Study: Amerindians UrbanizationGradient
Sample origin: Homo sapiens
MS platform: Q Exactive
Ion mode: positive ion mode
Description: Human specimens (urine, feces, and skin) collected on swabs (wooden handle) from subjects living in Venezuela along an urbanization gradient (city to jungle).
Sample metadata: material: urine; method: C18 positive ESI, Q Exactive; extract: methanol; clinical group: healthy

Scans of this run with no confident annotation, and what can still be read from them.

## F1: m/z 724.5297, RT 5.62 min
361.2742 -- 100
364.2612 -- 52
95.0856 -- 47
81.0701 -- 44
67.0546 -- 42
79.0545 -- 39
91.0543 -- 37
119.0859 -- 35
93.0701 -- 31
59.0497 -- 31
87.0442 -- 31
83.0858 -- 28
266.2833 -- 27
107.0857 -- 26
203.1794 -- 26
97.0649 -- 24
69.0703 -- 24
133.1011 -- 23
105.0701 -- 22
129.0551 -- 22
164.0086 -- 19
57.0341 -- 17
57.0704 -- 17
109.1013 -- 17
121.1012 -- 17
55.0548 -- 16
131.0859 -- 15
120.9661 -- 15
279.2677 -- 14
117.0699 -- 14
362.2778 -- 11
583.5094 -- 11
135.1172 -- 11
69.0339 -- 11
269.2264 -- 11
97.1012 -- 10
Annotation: Probably PE O-36:5, C41H74NO7P, as [M+H]+. A better scan would help confirm this. Estimated probability 0.78.
Peaks: 55.0548 C4H7+; 57.0341 C3H5O+; 57.0704 C4H9+; 59.0497 C3H7O+; 67.0546 C5H7+; 69.0339 C4H5O+; 69.0703 C5H9+; 79.0545 C6H7+; 81.0701 C6H9+; 83.0858 C6H11+; 87.0442 C4H7O2+; 91.0543 C7H7+; 93.0701 C7H9+; 95.0856 C7H11+; 97.0649 C6H9O+; 97.1012 C7H13+; 105.0701 C8H9+; 107.0857 C8H11+; 109.1013 C8H13+; 117.0699 C9H9+; 119.0859 C9H11+; 121.1012 C9H13+; 129.0551 C6H9O3+; 131.0859 C10H11+; 133.1011 C10H13+; 135.1172 C10H15+; 203.1794 C15H23+; 266.2833 C18H36N+; 269.2264 C20H29+; 279.2677 C19H35O+; 361.2742 C23H37O3+; 364.2612 C18H39NO4P+; 583.5094 C39H67O3+ loss of C2H8NO4P

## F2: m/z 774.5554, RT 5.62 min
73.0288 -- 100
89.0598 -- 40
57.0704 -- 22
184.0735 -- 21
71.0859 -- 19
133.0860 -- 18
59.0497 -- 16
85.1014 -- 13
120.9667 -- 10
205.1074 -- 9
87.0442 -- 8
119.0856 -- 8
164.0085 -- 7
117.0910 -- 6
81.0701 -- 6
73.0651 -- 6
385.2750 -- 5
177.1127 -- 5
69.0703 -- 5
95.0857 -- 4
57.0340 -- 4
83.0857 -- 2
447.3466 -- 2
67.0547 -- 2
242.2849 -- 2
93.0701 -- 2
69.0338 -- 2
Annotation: Ion formula probably C38H80NO14+. Estimated probability 0.54.
Candidates for C38H76O14 [M+NH4]+, with the chance of each: 0.08 CCCCCCCCCCCCCOCCOCCOCCOCCOCCOCCOCCOCCOCCOCCOCCOCCOC=O (in silico); 0.04 CCCCCCCCCCCCCOCCOCCOCCOCCOCCOCCOCCOCCOCCOCCOCCOCCC(=O)O; 0.88 something else
Peaks: 57.0340 C3H5O+; 57.0704 C4H9+; 59.0497 C3H7O+; 69.0703 C5H9+; 71.0859 C5H11+; 73.0288 C3H5O2+; 73.0651 C4H9O+; 81.0701 C6H9+; 85.1014 C6H13+; 87.0442 C4H7O2+; 89.0598 C4H9O2+; 95.0857 C7H11+; 117.0910 C6H13O2+; 119.0856 C9H11+; 133.0860 C6H13O3+; 177.1127 C8H17O4+; 184.0735 C9H12O4+•; 205.1074 C9H17O5+; 385.2750 C25H37O3+

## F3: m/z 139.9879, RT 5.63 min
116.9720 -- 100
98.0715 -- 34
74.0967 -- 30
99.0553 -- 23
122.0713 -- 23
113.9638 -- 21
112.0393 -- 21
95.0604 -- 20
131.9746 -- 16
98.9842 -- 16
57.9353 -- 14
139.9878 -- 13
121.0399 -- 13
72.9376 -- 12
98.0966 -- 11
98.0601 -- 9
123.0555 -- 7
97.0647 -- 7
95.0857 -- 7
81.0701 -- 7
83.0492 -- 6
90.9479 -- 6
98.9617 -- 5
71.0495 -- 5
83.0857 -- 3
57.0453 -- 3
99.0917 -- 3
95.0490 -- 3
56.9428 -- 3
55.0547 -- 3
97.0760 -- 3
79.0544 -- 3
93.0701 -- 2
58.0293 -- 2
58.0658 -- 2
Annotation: Likely inorganic or metal-containing ion. A better scan would help confirm this. Estimated probability 0.78.

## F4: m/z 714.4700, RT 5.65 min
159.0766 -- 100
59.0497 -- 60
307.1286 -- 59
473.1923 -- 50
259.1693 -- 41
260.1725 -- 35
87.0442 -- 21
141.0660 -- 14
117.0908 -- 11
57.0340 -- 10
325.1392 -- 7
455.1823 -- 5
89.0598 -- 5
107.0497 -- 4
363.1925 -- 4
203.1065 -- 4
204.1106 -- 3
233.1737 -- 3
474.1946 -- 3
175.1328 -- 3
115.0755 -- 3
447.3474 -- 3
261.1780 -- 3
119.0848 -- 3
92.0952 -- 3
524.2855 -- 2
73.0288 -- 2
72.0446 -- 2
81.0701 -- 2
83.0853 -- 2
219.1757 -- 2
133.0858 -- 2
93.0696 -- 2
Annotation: [M+NH4]+ of C40H60N2O8, probably Antioxidant 697, CC(C)(C)c1cc(CCC(=O)OCCNC(=O)C(=O)NCCOC(=O)CCc2cc(C(C)(C)C)c(O)c(C(C)(C)C)c2)cc(C(C)(C)C)c1O. Class: Carboxylic acids and derivatives. Estimated probability 0.75.
Candidates for C40H60N2O8 [M+NH4]+, with the chance of each: 0.75 Antioxidant 697, CC(C)(C)c1cc(CCC(=O)OCCNC(=O)C(=O)NCCOC(=O)CCc2cc(C(C)(C)C)c(O)c(C(C)(C)C)c2)cc(C(C)(C)C)c1O; 0.07 CC(C)(C)c1cc(CCC(=O)OCCN(CCOC(=O)CCc2cc(C(C)(C)C)c(O)c(C(C)(C)C)c2)C(=O)C(N)=O)cc(C(C)(C)C)c1O; 0.18 something else
Peaks: 57.0340 C3H5O+; 59.0497 C3H7O+; 87.0442 C4H7O2+; 107.0497 C7H7O+ hydroxybenzyl; 117.0908 C6H13O2+; 141.0660 C6H9N2O2+; 159.0766 C6H11N2O3+; 259.1693 C17H23O2+; 307.1286 C15H19N2O5+; 325.1392 C15H21N2O6+; 363.1925 C19H27N2O5+; 473.1923 C24H29N2O8+

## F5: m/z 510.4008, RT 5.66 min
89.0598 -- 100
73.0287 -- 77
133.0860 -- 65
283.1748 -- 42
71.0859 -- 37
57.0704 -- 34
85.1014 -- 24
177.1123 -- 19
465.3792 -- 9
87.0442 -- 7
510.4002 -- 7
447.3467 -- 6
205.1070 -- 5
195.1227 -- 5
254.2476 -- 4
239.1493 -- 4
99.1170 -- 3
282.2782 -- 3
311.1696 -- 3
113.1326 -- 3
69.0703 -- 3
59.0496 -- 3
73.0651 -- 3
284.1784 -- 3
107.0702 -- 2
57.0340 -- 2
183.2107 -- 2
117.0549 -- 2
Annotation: Likely formula C26H52O8 ([M+NH4]+, ion C26H56NO8+). Estimated probability 0.89.
Candidates for C26H52O8 [M+NH4]+, with the chance of each: 0.30 CCCCCCCCCCCCCC(=O)OCCOCCOCCOCCOCCOCCO; 0.70 something else
Peaks: 57.0704 C4H9+; 71.0859 C5H11+; 73.0287 C3H5O2+; 85.1014 C6H13+; 87.0442 C4H7O2+; 89.0598 C4H9O2+; 133.0860 C6H13O3+; 177.1123 C8H17O4+; 195.1227 C8H19O5+; 205.1070 C9H17O5+; 283.1748 C12H27O7+; 465.3792 C25H53O7+ loss of CH3NO; 510.4002 precursor

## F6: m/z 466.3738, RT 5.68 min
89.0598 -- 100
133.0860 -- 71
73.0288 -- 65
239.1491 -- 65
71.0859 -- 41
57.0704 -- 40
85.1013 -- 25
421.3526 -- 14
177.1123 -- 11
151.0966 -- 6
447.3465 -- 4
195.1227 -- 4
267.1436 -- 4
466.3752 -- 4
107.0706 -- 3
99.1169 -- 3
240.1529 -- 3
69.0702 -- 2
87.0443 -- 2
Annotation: Likely formula C24H48O7 ([M+NH4]+, ion C24H52NO7+). Estimated probability 0.90.
Candidates for C24H48O7 [M+NH4]+, with the chance of each: 0.07 CCCCCCCCCCCCCC(=O)OCCOCCOCCOCCOCCO; 0.07 CCCCCCCCCCCCCOCCOCCOCCOCCOCCOC=O (in silico); 0.04 CCCCCCCCCCCCOCCOCCOCCOCCOCCOC(C)=O; 0.82 something else
Peaks: 57.0704 C4H9+; 71.0859 C5H11+; 73.0288 C3H5O2+; 85.1013 C6H13+; 151.0966 C6H15O4+; 195.1227 C8H19O5+; 239.1491 C10H23O6+; 267.1436 C11H23O7+ loss of C13H29N; 421.3526 C23H49O6+ loss of CH3NO; 466.3752 precursor

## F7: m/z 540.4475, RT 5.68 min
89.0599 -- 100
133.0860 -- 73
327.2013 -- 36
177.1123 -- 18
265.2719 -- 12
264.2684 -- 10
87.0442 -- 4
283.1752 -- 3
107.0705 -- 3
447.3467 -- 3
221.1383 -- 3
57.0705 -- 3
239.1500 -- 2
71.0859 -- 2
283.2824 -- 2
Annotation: Tentatively CCCCCCCCCCCCCCOCCOCCOCCOCCOCCOCCOCCO or a related isomer (C28H58O8, [M+NH4]+). Class: Organooxygen compounds. Estimated probability 0.59.
Candidates for C28H58O8 [M+NH4]+, with the chance of each: 0.59 CCCCCCCCCCCCCCOCCOCCOCCOCCOCCOCCOCCO; 0.41 something else
Peaks: 87.0442 C4H7O2+; 264.2684 C18H34N+; 327.2013 C14H31O8+

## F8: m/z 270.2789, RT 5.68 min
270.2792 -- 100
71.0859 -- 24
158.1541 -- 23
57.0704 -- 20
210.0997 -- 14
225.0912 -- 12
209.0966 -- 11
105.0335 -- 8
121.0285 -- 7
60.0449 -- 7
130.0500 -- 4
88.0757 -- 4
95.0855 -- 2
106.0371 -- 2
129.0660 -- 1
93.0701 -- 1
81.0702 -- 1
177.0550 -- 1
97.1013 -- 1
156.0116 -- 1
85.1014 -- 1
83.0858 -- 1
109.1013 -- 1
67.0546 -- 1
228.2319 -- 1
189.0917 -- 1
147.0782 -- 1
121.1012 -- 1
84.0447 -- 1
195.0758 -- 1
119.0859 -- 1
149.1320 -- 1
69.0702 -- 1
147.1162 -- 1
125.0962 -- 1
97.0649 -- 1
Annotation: Ion formula probably C17H36NO+. Estimated probability 0.60.
Peaks: 57.0704 C4H9+; 60.0449 C2H6NO+; 67.0546 C5H7+; 71.0859 C5H11+ loss of C12H25NO; 81.0702 C6H9+ loss of C11H27NO; 83.0858 C6H11+ loss of C11H25NO; 85.1014 C6H13+ loss of C11H23NO; 88.0757 C4H10NO+ loss of C13H26; 93.0701 C7H9+ loss of C10H27NO; 95.0855 C7H11+ loss of C10H25NO; 97.1013 C7H13+ loss of C10H23NO; 109.1013 C8H13+ loss of C9H23NO; 158.1541 C9H20NO+ loss of C8H16; 228.2319 C14H30NO+ loss of C3H6; 270.2792 precursor

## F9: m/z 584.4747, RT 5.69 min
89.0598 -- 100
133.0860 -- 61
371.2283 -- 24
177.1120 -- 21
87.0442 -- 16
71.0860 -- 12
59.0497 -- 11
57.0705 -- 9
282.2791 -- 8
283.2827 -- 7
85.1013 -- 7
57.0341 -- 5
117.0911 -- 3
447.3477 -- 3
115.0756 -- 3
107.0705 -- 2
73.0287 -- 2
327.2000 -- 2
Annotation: Tentatively CCCCCCCCCCCCCCOCCOCCOCCOCCOCCOCCOCCOCCO or a related isomer (C30H62O9, [M+NH4]+). Estimated probability 0.61.
Candidates for C30H62O9 [M+NH4]+, with the chance of each: 0.61 CCCCCCCCCCCCCCOCCOCCOCCOCCOCCOCCOCCOCCO; 0.39 something else
Peaks: 57.0341 C3H5O+; 57.0705 C4H9+; 59.0497 C3H7O+; 71.0860 C5H11+; 85.1013 C6H13+; 87.0442 C4H7O2+; 89.0598 C4H9O2+; 133.0860 C6H13O3+; 177.1120 C8H17O4+; 282.2791 C18H36NO+; 371.2283 C16H35O9+

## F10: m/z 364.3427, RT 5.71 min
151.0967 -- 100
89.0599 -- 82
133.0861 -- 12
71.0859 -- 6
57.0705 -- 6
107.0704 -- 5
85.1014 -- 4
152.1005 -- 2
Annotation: Tentatively 2-[2-(2-tetradecoxyethoxy)ethoxy]ethanol, CCCCCCCCCCCCCCOCCOCCOCCO or a related isomer (C20H42O4, [M+NH4]+). Class: Organooxygen compounds. Estimated probability 0.60.
Candidates for C20H42O4 [M+NH4]+, with the chance of each: 0.60 2-[2-(2-tetradecoxyethoxy)ethoxy]ethanol, CCCCCCCCCCCCCCOCCOCCOCCO; 0.40 something else
Peaks: 57.0705 C4H9+; 71.0859 C5H11+; 85.1014 C6H13+; 107.0704 C4H11O3+; 151.0967 C6H15O4+

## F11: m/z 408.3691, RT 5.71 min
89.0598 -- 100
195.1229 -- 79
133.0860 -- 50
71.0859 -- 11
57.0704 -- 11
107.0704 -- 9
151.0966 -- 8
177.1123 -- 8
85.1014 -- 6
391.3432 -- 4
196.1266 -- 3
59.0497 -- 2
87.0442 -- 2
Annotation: Tentatively 2-[2-[2-(2-tetradecoxyethoxy)ethoxy]ethoxy]ethanol, CCCCCCCCCCCCCCOCCOCCOCCOCCO or a related isomer (C22H46O5, [M+NH4]+). Class: Organooxygen compounds. Estimated probability 0.64.
Candidates for C22H46O5 [M+NH4]+, with the chance of each: 0.64 2-[2-[2-(2-tetradecoxyethoxy)ethoxy]ethoxy]ethanol, CCCCCCCCCCCCCCOCCOCCOCCOCCO; 0.36 something else
Peaks: 57.0704 C4H9+; 71.0859 C5H11+; 85.1014 C6H13+; 107.0704 C4H11O3+; 151.0966 C6H15O4+; 195.1229 C8H19O5+

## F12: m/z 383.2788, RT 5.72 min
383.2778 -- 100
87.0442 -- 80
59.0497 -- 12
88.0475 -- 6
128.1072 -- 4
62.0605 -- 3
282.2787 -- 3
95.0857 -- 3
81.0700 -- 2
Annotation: Ion formula probably C22H39O5+. This ion alone may not settle the call. Estimated probability 0.61.
Peaks: 59.0497 C3H7O+; 87.0442 C4H7O2+; 383.2778 precursor

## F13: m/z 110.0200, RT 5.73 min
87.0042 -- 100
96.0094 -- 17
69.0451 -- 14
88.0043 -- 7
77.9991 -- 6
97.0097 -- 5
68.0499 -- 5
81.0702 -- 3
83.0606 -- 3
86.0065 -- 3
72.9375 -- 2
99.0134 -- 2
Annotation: Likely magnesium adduct ion: MgC2H4N3O+. A better scan would help confirm this. Estimated probability 0.90.

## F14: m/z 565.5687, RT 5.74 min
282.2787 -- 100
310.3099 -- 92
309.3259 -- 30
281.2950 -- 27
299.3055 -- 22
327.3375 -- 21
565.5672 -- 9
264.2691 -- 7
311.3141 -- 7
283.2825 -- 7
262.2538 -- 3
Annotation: Likely N-[2-(hexadecanoylamino)ethyl]octadecanamide, CCCCCCCCCCCCCCCCCC(=O)NCCNC(=O)CCCCCCCCCCCCCCC or a close isomer (C36H72N2O2, [M+H]+). Class: Fatty Acyls. Estimated probability 0.73.
Candidates for C36H72N2O2 [M+H]+, with the chance of each: 0.73 N-[2-(hexadecanoylamino)ethyl]octadecanamide, CCCCCCCCCCCCCCCCCC(=O)NCCNC(=O)CCCCCCCCCCCCCCC; 0.27 something else
Peaks: 264.2691 C18H34N+; 281.2950 C18H37N2+; 282.2787 C18H36NO+; 299.3055 C18H39N2O+; 309.3259 C20H41N2+; 310.3099 C20H40NO+; 327.3375 C20H43N2O+; 565.5672 precursor

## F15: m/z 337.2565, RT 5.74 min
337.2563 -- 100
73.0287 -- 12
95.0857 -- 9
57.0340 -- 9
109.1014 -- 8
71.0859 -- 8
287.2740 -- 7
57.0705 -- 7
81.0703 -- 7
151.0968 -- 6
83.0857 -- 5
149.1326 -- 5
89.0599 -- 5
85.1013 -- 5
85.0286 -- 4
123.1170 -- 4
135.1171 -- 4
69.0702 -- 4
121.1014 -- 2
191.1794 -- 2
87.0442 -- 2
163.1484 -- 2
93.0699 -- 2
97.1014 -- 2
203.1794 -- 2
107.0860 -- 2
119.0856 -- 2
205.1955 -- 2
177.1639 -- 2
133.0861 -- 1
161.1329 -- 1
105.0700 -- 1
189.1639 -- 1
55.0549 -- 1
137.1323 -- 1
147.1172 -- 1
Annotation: Low-mass fragments fit 163.1484 C12H19+, 161.1329 C12H17+, 149.1326 C11H17+, 147.1172 C11H15+, 137.1323 C10H17+, 135.1171 C10H15+, 133.0861 C6H13O3+, 123.1170 C9H15+, 121.1014 C9H13+, 119.0856 C9H11+, 109.1014 C8H13+, 107.0860 C8H11+, 105.0700 C8H9+, 97.1014 C7H13+, 95.0857 C7H11+, 93.0699 C7H9+, 89.0599 C4H9O2+, 87.0442 C4H7O2+, 85.1013 C6H13+, 85.0286 C4H5O2+, 83.0857 C6H11+, 81.0703 C6H9+, 73.0287 C3H5O2+, 71.0859 C5H11+, 69.0702 C5H9+, 57.0705 C4H9+, 57.0340 C3H5O+, 55.0549 C4H7+. Commonly read as 89.0599 (polyethylene glycol unit), though other structures fit.
